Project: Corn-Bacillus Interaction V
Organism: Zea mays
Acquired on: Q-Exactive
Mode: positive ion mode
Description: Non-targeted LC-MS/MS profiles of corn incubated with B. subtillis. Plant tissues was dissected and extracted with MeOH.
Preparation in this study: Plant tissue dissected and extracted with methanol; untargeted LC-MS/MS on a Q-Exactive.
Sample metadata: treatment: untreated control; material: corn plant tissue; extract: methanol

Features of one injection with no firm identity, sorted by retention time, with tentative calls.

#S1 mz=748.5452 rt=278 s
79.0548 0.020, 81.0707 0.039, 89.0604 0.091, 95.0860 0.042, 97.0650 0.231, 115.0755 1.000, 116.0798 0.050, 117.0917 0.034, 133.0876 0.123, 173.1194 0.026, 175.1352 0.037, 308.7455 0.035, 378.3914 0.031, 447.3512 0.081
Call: Tentative composition C36H78NO14+. A better scan would help confirm this.
Structure candidates for C36H74O14 [M+NH4]+, most likely first: CCCCCCCCCCOCCOCCOCCOCCOCCOCCOCCOCCOCCOCCOCCOCCOCCO, p=0.31 | other, p=0.69
Peak formulas, by exact mass: 89.0604 = C4H9O2+ | 95.0860 = C7H11+ | 97.0650 = C6H9O+ | 115.0755 = C6H11O2+

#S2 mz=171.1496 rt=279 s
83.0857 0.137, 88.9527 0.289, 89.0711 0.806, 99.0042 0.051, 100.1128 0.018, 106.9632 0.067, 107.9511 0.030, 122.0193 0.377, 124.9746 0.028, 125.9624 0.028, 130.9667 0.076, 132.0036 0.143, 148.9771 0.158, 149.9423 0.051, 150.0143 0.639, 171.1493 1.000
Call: Tentative composition C9H19N2O+. This spectrum alone may not be enough to confirm it.

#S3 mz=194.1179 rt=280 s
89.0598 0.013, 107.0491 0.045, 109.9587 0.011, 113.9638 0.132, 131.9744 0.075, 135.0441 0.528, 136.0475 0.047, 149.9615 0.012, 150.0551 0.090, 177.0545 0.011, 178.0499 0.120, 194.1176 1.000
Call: C11H16NO2+; most likely C11H15NO2 as [M+H]+. No structure assigned.
Peak formulas, by exact mass: 107.0491 = C7H7O+ | 135.0441 = C8H7O2+ | 150.0551 = C8H8NO2+ | 194.1176 = C11H16NO2+ (precursor)

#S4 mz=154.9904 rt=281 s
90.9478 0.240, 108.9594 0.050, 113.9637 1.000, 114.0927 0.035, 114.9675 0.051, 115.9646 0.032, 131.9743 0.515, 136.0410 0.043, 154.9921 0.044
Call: Reads as inorganic or metal-containing ion.

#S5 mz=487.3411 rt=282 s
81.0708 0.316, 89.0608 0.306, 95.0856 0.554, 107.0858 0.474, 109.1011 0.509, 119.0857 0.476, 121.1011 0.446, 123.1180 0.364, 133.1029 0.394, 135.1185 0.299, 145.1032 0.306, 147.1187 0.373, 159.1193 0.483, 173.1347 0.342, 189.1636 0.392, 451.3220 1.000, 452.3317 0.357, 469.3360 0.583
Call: Composition C30H47O5+; not identified further.

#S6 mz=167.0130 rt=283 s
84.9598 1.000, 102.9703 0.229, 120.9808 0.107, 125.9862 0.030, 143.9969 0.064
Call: Probably not a sample metabolite as such: calcium adduct ion, CaC5H7N2O2+.

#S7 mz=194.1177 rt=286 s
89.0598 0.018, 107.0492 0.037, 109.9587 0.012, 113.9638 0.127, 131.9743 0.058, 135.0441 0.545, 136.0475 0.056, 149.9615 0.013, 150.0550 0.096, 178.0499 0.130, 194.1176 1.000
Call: C11H16NO2+; most likely C11H15NO2 as [M+H]+. No structure assigned.
Peak formulas, by exact mass: 107.0492 = C7H7O+ | 135.0441 = C8H7O2+ | 150.0550 = C8H8NO2+ | 194.1176 = C11H16NO2+ (precursor)

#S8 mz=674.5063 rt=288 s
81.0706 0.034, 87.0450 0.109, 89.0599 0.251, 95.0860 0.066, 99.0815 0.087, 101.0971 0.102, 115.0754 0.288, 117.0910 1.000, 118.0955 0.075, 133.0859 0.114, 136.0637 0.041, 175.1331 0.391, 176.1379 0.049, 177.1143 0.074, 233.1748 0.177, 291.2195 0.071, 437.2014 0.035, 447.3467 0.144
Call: [M+NH4]+ of C33H68O12; best candidate, uncertain: PPG (11), CC(O)COC(C)COC(C)COC(C)COC(C)COC(C)COC(C)COC(C)COC(C)COC(C)COC(C)CO. Class: Organooxygen compounds.
Structure candidates for C33H68O12 [M+NH4]+, most likely first: PPG (11), CC(O)COC(C)COC(C)COC(C)COC(C)COC(C)COC(C)COC(C)COC(C)COC(C)COC(C)CO, p=0.53 | other, p=0.47
Peak formulas, by exact mass: 87.0450 = C4H7O2+ | 89.0599 = C4H9O2+ | 95.0860 = C7H11+ | 101.0971 = C6H13O+ | 115.0754 = C6H11O2+ | 117.0910 = C6H13O2+ | 133.0859 = C6H13O3+ | 175.1331 = C9H19O3+ | 233.1748 = C12H25O4+
